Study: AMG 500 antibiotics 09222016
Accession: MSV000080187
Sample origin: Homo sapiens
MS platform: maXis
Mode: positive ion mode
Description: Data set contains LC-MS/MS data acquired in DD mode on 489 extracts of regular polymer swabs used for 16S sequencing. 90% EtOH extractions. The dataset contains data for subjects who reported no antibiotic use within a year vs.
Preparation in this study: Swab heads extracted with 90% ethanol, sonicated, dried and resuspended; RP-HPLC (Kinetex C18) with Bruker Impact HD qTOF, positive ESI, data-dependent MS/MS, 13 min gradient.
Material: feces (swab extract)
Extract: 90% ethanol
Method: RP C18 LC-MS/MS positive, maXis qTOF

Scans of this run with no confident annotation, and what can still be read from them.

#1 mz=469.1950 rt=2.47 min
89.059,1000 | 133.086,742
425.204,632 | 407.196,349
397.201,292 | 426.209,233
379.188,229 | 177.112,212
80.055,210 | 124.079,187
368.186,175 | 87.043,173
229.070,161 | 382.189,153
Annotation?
Losses from the precursor: CO2 to 425.204. Tentatively Olmesartan, CCCc1nc(C(C)(C)O)c(C(=O)O)n1Cc1ccc(-c2ccccc2-c2nn[nH]n2)cc1 (C24H26N6O3, [M+Na]+). A better scan would help confirm this.
Ranked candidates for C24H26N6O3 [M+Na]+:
Olmesartan, CCCc1nc(C(C)(C)O)c(C(=O)O)n1Cc1ccc(-c2ccccc2-c2nn[nH]n2)cc1: 0.54
none of these: 0.46

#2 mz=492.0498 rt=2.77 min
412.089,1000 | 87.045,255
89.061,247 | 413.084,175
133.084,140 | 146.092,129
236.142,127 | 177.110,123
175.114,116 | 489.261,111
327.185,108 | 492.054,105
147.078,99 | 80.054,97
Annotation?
By mass alone: 146.092 C5H12N3O2+, 87.045 C4H7O2+.

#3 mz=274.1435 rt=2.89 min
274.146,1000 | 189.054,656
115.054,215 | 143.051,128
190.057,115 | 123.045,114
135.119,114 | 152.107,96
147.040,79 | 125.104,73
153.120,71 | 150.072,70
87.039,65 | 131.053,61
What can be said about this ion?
By mass alone: 123.045 C7H7O2+, 115.054 C9H7+. Candidate ion formulas, none certain: C16H20NO3+ (score 0.62, explains 39%). Top candidate: [M+H]+ of C16H19NO3.
